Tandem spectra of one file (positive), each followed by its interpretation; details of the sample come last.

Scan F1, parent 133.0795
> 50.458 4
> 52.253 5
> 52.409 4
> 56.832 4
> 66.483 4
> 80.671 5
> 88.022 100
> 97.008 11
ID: Ion C5H13N2S+, likely [M+H]+ of C5H12N2S; structure open. Confidence 0.88. Elutes at 1.0 min.
Peak formulas, by exact mass: m/z 88.022 C3H6NS+ (C2H7N lost)
Ranked candidates for C5H12N2S [M+H]+: Tetramethylthiourea, CN(C)C(=S)N(C)C, p=0.07; N,N'-Diethylthiourea, CCNC(=S)NCC, p=0.06; something else, p=0.87

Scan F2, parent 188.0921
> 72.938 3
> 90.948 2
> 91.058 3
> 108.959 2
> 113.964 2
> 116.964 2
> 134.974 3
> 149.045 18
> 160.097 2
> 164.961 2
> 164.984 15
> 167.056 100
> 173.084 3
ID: Reads as siloxane background ion. Confidence 0.95. Elutes at 1.0 min.

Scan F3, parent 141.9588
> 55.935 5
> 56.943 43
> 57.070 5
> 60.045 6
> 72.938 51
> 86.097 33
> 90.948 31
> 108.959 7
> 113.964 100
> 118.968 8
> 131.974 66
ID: Reads as inorganic or metal-containing ion. Confidence 0.80. Elutes at 1.0 min.

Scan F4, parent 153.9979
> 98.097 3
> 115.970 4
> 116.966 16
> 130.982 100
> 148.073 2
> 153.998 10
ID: Reads as inorganic or metal-containing ion. Confidence 0.80. Elutes at 1.1 min.

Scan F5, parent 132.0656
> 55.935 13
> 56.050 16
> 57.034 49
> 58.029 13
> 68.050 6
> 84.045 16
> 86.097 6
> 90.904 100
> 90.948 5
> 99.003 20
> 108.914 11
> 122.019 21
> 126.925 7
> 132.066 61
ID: Composition C5H10NO3+; not identified further. Much of the strong signal is not assigned to this ion. Elutes at 1.1 min.

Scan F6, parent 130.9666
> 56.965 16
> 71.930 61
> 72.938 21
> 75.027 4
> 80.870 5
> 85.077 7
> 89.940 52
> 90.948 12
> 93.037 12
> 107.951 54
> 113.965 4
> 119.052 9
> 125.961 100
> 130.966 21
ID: Reads as inorganic or metal-containing ion. Confidence 0.80. Elutes at 1.2 min.

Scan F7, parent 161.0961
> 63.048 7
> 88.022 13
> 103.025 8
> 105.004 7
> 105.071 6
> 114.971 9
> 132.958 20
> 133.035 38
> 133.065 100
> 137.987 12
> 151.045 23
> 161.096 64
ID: Composition C11H13O+; not identified further. Elutes at 1.2 min.

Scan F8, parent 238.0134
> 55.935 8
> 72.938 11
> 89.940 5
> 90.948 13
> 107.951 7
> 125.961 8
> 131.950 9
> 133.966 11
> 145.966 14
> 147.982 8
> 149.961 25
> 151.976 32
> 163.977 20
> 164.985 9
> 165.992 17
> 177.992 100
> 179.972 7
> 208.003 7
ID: Reads as inorganic or metal-containing ion. Confidence 0.80. Elutes at 1.3 min.

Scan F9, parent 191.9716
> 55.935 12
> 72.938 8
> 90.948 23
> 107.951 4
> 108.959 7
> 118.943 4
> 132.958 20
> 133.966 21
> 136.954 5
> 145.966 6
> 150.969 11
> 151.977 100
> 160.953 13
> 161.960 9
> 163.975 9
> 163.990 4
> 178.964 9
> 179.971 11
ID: Reads as inorganic or metal-containing ion. Confidence 0.80. Elutes at 1.3 min.

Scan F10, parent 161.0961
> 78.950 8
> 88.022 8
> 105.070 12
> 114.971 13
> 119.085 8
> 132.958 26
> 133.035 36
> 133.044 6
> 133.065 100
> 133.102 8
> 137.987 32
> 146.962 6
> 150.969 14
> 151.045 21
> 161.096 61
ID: Composition C11H13O+; not identified further. Elutes at 1.7 min.

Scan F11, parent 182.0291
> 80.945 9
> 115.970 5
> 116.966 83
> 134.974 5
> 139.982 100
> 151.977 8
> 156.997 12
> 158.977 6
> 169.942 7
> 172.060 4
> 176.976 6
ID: Reads as inorganic or metal-containing ion. Confidence 0.80. Elutes at 1.7 min.

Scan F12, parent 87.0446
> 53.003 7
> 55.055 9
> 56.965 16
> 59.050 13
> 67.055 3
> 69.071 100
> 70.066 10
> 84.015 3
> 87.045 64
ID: Mass differences fit CO to 59.050. Elutes at 1.9 min.

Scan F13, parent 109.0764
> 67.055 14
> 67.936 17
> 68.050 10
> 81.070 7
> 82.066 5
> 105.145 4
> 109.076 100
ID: Composition C6H9N2+; not identified further. Likely class: Diazines. Confidence 1.00. Elutes at 1.9 min.
Peak formulas, by exact mass: m/z 67.055 C5H7+ (CH2N2 lost); m/z 68.050 C4H6N+ (C2H3N lost); m/z 82.066 C5H8N+ (HCN lost); m/z 109.076 C6H9N2+ precursor

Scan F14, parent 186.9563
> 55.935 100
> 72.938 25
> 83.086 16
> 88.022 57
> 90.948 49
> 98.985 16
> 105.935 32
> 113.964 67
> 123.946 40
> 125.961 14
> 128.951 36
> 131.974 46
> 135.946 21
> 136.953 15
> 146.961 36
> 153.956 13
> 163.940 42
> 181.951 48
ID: Reads as inorganic or metal-containing ion. Confidence 0.65. Elutes at 2.2 min.

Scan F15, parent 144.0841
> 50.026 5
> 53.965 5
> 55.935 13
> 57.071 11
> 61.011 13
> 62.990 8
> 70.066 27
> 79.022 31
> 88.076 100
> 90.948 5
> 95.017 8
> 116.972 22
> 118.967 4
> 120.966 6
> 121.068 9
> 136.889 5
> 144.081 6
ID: Fragments with one fitting formula: 70.066 C4H8N+. Elutes at 2.3 min.

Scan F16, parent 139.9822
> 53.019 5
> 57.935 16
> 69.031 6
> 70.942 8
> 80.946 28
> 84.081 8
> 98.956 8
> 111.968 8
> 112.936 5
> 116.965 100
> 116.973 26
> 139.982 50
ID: Reads as inorganic or metal-containing ion. Confidence 0.80. Elutes at 2.8 min.

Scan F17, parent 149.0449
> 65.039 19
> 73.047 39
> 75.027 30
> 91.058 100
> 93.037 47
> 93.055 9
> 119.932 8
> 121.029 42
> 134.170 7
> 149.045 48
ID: Fragments with one fitting formula: 93.055 C3H9O3+. Elutes at 3.9 min.

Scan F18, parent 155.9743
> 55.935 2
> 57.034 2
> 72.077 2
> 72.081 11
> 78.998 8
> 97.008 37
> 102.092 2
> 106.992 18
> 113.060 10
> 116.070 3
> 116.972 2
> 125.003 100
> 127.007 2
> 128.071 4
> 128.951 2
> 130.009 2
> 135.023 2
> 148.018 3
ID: Unassigned. Elutes at 3.9 min.

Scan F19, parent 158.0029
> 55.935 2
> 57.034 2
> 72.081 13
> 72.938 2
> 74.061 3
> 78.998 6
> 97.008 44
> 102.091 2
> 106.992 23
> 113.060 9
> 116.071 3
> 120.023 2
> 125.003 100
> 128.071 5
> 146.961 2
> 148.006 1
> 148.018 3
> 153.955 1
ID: Unknown. Elutes at 4.0 min.

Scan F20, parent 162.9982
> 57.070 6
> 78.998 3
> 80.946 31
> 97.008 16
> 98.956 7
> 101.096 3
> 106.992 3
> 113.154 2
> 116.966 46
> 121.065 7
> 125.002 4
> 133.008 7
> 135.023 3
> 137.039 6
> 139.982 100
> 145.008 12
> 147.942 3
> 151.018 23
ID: No annotation. Elutes at 4.0 min.

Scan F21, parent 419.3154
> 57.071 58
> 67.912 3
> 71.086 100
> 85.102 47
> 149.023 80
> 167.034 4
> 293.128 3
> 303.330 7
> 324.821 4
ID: Fragments with one fitting formula: 85.102 C6H13+, 71.086 C5H11+. Elutes at 4.5 min.

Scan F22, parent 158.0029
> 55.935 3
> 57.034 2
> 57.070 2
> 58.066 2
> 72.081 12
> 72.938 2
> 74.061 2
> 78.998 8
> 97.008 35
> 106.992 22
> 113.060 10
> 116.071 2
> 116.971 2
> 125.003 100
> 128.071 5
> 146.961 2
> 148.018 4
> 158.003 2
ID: Not annotated. Elutes at 4.6 min.

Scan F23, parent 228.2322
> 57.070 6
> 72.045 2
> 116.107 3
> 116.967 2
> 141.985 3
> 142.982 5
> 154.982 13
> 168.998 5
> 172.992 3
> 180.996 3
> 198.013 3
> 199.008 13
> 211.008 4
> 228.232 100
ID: Best ion formula, uncertain: C14H30NO+. The call may need more than this one scan. Elutes at 4.9 min.

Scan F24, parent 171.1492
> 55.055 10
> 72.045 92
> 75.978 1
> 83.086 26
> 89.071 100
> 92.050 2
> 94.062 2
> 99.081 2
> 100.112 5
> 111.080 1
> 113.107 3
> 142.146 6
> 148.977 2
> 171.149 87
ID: Ion C9H19N2O+, likely [M+H]+ of C9H18N2O; structure open. Confidence 0.90. Elutes at 5.1 min.
Peak formulas, by exact mass: m/z 55.055 C4H7+ (C5H12N2O lost); m/z 72.045 C3H6NO+ (C6H13N lost); m/z 83.086 C6H11+ (C3H8N2O lost); m/z 89.071 C3H9N2O+ (C6H10 lost); m/z 100.112 C6H14N+ (C3H5NO lost); m/z 171.149 C9H19N2O+ precursor
Ranked candidates for C9H18N2O [M+H]+: 3-Cyclohexyl-1,1-dimethylurea, CN(C)C(=O)NC1CCCCC1, p=0.28; something else, p=0.72

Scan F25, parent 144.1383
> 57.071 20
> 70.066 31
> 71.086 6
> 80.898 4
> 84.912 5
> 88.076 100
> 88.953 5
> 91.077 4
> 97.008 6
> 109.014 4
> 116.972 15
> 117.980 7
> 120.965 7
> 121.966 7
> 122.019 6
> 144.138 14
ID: [M+H]+ of C8H17NO; best candidate, uncertain: Valnoctamide, CCC(C)C(CC)C(N)=O. A better scan would help confirm this. Confidence 0.57. Elutes at 5.1 min.
Peak formulas, by exact mass: m/z 57.071 C4H9+ (C4H9NO lost); m/z 70.066 C4H8N+ (C4H10O lost); m/z 71.086 C5H11+ (C3H7NO lost); m/z 88.076 C4H10NO+ (C4H8 lost); m/z 144.138 C8H18NO+ precursor
Ranked candidates for C8H17NO [M+H]+: Valnoctamide, CCC(C)C(CC)C(N)=O, p=0.57; 1-tert-butylpyrrolidin-3-ol, CC(C)(C)N1CCC(O)C1, p=0.04; something else, p=0.39

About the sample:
MS platform: Q Exactive HF
Preparation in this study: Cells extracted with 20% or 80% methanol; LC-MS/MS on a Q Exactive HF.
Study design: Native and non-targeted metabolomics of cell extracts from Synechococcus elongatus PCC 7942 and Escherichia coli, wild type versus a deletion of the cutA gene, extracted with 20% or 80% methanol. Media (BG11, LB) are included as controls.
Run details: medium: LB; run type: medium control; extract: 20% methanol
Data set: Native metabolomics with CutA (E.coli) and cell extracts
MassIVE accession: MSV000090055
